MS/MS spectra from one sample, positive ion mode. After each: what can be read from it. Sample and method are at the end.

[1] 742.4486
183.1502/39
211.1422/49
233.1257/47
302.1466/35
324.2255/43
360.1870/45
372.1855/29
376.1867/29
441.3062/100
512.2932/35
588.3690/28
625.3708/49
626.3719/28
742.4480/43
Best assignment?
Ion formula probably C38H60N7O8+. (p = 0.59). Eluted at 4.5 min.
Ranked candidates for C38H59N7O8 [M+H]+: CCC(C)C(NC(=O)C(NC(=O)C1CCCN1C(=O)C(Cc1ccccc1)NC(=O)C1CCCN1C(=O)CN)C(C)CC)C(=O)NC(C(=O)O)C(C)C: 0.38; CCC(C)C(NC(=O)C1CCCN1C(=O)C(Cc1ccccc1)NC(=O)C1CCCN1C(=O)CN)C(=O)NC(CC(C)C)C(=O)NC(C(=O)O)C(C)C: 0.08; none of these: 0.54

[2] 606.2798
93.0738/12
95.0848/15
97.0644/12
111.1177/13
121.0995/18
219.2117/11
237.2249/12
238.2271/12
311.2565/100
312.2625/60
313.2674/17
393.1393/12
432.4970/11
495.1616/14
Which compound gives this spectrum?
By mass alone: 111.1177 C8H15+. Eluted at 5.9 min.

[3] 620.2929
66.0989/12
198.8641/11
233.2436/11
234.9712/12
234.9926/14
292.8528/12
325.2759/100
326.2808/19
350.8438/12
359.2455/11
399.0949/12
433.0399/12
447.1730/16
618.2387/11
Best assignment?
Candidate ion formulas, none certain: C28H46NO14+, score 0.12. Eluted at 6.3 min.

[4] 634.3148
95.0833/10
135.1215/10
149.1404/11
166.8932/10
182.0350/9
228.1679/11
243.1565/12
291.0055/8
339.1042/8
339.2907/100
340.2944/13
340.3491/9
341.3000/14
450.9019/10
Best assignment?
By mass alone: 149.1404 C5H17N4O+. Eluted at 6.4 min.

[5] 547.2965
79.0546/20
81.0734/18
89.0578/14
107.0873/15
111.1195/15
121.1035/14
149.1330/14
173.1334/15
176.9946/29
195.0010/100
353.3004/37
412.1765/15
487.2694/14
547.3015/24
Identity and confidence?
By mass alone: 149.1330 C11H17+, 79.0546 C6H7+. Eluted at 7.4 min.

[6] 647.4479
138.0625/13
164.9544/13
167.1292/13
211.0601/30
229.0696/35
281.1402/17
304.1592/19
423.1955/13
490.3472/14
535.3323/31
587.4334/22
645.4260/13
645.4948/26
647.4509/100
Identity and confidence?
Ion formula probably C36H64NaO8+. This scan alone may not settle the call. Eluted at 11.1 min.

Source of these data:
Sample origin: Stenotrophomonas maltophilia
Acquired on: maXis
Preparation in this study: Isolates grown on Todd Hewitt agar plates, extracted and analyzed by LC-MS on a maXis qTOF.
Material: clinical isolate from cystic fibrosis patient
Medium: Todd Hewitt agar
Title: CF Strains Todd Hewitt Agar
Keywords: Cystic fibrosis, bacterial isolates
